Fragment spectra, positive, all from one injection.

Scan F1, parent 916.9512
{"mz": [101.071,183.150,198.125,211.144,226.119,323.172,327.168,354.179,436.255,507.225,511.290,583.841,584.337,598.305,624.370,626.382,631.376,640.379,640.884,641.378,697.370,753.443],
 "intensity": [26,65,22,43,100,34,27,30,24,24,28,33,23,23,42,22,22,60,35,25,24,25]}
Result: Low-mass fragments fit 101.071 C4H9N2O+. RT = 302 s

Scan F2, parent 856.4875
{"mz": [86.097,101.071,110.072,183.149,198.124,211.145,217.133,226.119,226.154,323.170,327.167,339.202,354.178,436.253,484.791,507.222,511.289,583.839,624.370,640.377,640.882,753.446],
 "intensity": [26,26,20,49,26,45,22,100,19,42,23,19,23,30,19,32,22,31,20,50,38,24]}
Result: Low-mass fragments fit 110.072 C5H8N3+, 101.071 C4H9N2O+, 86.097 C5H12N+. Often a marker: 110.072 (histidine immonium), 86.097 (leucine or isoleucine immonium); isomers are possible. RT = 304 s

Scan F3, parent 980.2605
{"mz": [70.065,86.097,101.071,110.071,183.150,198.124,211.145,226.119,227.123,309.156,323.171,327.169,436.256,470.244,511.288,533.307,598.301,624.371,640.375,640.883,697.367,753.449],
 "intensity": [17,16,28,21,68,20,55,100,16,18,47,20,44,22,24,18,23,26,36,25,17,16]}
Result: Low-mass fragments fit 110.071 C5H8N3+, 101.071 C4H9N2O+, 86.097 C5H12N+, 70.065 C4H8N+. Often a marker: 110.071 (histidine immonium), 86.097 (leucine or isoleucine immonium), 70.065 (proline immonium); isomers are possible. RT = 304 s

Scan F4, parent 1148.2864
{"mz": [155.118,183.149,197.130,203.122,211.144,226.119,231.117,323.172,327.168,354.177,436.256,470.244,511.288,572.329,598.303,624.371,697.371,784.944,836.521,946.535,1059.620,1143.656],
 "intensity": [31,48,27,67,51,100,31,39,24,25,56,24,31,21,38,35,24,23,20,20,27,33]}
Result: Low-mass fragments fit 155.118 C8H15N2O+. RT = 305 s

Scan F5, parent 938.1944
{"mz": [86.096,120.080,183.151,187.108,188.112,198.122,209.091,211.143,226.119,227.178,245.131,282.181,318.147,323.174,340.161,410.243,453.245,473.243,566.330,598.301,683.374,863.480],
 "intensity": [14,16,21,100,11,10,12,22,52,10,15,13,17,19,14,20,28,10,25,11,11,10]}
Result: Low-mass fragments fit 86.096 C5H12N+. RT = 306 s

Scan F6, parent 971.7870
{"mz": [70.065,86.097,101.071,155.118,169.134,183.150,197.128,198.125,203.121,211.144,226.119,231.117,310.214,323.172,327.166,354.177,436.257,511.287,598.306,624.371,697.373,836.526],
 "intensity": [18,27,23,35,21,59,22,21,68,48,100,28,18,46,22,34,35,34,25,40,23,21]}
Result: Low-mass fragments fit 169.134 C9H17N2O+, 155.118 C8H15N2O+, 101.071 C4H9N2O+, 86.097 C5H12N+, 70.065 C4H8N+. Often a marker: 86.097 (leucine or isoleucine immonium), 70.065 (proline immonium); isomers are possible. RT = 306 s

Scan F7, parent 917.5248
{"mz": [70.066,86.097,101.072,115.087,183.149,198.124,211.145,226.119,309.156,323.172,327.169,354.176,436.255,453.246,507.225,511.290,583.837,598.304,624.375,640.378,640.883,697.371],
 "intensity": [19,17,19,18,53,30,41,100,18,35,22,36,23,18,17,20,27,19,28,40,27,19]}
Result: Low-mass fragments fit 115.087 C5H11N2O+, 101.072 C4H9N2O+, 86.097 C5H12N+. Often a marker: 86.097 (leucine or isoleucine immonium); isomers are possible. RT = 307 s

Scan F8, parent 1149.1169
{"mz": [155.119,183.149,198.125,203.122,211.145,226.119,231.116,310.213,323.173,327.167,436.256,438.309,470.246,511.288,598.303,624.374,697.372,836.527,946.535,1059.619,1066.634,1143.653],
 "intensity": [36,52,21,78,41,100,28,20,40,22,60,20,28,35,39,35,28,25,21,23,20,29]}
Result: Low-mass fragments fit 155.119 C8H15N2O+. RT = 308 s

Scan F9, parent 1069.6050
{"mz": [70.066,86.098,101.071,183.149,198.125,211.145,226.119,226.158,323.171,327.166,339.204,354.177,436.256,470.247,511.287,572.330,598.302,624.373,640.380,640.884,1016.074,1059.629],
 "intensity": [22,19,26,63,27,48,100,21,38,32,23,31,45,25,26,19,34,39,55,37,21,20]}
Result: Low-mass fragments fit 101.071 C4H9N2O+. RT = 309 s

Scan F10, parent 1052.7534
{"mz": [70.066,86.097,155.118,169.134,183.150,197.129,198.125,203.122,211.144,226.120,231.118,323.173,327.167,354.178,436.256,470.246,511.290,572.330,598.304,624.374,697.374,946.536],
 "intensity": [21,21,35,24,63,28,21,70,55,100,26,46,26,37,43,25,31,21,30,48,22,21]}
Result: Low-mass fragments fit 169.134 C9H17N2O+, 155.118 C8H15N2O+, 86.097 C5H12N+, 70.066 C4H8N+. Often a marker: 86.097 (leucine or isoleucine immonium), 70.066 (proline immonium); isomers are possible. RT = 309 s

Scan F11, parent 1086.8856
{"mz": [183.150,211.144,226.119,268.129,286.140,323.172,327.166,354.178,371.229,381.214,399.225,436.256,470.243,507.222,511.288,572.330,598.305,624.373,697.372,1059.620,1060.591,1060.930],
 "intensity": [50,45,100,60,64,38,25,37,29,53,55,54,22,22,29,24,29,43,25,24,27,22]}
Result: No annotation. RT = 312 s

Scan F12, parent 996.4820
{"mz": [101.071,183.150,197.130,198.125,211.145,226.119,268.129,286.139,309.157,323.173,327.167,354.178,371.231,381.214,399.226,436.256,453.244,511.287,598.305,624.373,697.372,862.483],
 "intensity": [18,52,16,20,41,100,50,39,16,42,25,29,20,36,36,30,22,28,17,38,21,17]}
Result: Low-mass fragments fit 101.071 C4H9N2O+. RT = 312 s

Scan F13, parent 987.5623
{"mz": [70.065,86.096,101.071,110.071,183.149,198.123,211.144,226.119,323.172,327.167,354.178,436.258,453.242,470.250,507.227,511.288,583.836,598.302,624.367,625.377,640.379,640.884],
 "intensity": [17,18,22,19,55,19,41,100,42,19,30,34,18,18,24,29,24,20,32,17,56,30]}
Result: Low-mass fragments fit 110.071 C5H8N3+, 101.071 C4H9N2O+, 86.096 C5H12N+, 70.065 C4H8N+. Often a marker: 110.071 (histidine immonium), 86.096 (leucine or isoleucine immonium), 70.065 (proline immonium); isomers are possible. RT = 313 s

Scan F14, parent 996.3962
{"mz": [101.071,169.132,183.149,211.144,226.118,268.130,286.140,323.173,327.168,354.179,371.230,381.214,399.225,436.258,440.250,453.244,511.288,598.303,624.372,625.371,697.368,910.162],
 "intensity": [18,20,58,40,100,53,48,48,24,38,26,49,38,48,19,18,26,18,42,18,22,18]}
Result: Low-mass fragments fit 101.071 C4H9N2O+. RT = 314 s

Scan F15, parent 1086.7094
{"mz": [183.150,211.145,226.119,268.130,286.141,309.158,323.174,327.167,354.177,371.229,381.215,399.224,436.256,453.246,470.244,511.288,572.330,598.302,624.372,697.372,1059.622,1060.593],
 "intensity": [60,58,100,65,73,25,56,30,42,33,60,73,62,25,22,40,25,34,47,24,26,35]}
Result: No annotation. RT = 314 s

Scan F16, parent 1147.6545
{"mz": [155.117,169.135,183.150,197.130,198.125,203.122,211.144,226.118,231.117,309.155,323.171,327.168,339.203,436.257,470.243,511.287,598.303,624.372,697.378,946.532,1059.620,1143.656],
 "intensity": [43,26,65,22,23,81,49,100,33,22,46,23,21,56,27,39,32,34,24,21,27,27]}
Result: Unknown. RT = 316 s

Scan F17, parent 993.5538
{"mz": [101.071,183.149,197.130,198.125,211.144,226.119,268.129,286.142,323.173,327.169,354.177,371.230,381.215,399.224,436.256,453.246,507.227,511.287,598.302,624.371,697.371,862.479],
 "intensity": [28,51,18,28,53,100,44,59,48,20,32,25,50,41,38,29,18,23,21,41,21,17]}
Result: Low-mass fragments fit 101.071 C4H9N2O+. RT = 316 s

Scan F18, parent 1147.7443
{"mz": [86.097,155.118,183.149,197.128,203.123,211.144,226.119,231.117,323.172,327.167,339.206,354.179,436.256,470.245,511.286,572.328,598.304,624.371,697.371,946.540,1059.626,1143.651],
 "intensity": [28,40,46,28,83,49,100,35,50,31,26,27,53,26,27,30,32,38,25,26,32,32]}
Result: Low-mass fragments fit 155.118 C8H15N2O+, 86.097 C5H12N+. Often a marker: 86.097 (leucine or isoleucine immonium); isomers are possible. RT = 317 s

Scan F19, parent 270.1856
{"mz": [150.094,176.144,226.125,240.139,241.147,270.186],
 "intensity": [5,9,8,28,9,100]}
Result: Composition C18H24NO+; not identified further. RT = 368 s

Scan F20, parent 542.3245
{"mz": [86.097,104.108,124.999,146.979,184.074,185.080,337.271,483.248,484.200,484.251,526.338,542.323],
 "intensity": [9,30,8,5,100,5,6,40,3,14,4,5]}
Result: Ion formula probably C26H50NNaO7P+. Confidence 0.87. RT = 379 s.
Peak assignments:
- 542.323 C26H50NNaO7P+ precursor
- 483.248 C23H41NaO7P+ (loss of C3H9N)
- 337.271 C19H38NaO3+
- 104.108 C5H14NO+
- 86.097 C5H12N+

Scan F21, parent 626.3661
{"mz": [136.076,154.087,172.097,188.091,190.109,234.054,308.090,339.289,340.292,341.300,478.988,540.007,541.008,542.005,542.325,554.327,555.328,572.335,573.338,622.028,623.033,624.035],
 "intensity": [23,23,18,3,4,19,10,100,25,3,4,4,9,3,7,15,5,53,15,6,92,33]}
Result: Losses from the precursor: 3 H2O to 572.335. Low-mass fragments fit 172.097 C8H14NO3+, 154.087 C8H12NO2+, 136.076 C8H10NO+. Often a marker: 136.076 (tyrosine immonium); isomers are possible. RT = 399 s

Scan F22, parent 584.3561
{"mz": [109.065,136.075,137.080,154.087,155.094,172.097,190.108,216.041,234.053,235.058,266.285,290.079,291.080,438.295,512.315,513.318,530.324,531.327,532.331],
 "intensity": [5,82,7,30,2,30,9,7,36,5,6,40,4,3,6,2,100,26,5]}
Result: Losses from the precursor: 3 H2O to 530.324. Low-mass fragments fit 172.097 C8H14NO3+, 154.087 C8H12NO2+, 136.075 C8H10NO+. Often a marker: 136.075 (tyrosine immonium); isomers are possible. RT = 400 s

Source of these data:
Organism: Homo sapiens
Mass spectrometer: maXis
Study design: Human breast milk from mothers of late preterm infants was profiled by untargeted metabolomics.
Preparation in this study: Milk extracted with ethanol; C18 reversed-phase UPLC on a Bruker maXis Impact, positive mode LC-MS/MS.
Sample: extract: ethanol; material: breast milk; clinical group: healthy; method: C18 RP-UPLC, positive mode, Bruker maXis Impact
MassIVE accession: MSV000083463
